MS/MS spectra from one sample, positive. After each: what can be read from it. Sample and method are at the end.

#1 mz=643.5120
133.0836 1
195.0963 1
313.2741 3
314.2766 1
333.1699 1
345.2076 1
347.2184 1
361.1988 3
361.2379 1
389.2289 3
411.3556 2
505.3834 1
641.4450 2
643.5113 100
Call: Ion formula probably C35H72NaO8+. This ion alone may not settle the call. Elutes at 540 s.

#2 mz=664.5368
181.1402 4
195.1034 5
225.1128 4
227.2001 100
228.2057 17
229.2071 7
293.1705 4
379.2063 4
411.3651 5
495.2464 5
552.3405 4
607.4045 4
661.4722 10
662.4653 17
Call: Ion formula probably C36H74NO9+. Elutes at 538 s.
Fragment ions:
- 227.2001 C14H27O2+
- 225.1128 C12H17O4+
Candidates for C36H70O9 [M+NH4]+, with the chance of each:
- CCCCCCCCCCCC(=O)OCCOCCOCCOCCOCCOCCOC(=O)CCCCCCCCCCC 0.14
- not listed 0.86

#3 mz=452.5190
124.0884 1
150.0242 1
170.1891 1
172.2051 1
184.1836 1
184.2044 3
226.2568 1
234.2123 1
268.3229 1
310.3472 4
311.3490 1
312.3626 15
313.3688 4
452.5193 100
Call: C31H66N+; most likely C31H66N as [M]+. No structure assigned. This scan alone may not settle the call. Elutes at 538 s.
Fragment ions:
- 452.5193 precursor
- 312.3626 C21H46N+
- 310.3472 C21H44N+
- 172.2051 C11H26N+
Candidates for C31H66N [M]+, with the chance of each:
- tris-decyl(methyl)azanium, CCCCCCCCCC[N+](C)(CCCCCCCCCC)CCCCCCCCCC 0.31
- decyl(triheptyl)azanium, CCCCCCCCCC[N+](CCCCCCC)(CCCCCCC)CCCCCCC 0.04
- not listed 0.65

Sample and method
Organism: Homo sapiens
MS platform: maXis
Time: clinic visit
Material: hand skin swab
Side: Right
Extract: methanol 100%
Treatment: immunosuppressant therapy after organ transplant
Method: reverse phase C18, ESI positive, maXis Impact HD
Clinical group: transplant recipients, chronic illness
Dataset: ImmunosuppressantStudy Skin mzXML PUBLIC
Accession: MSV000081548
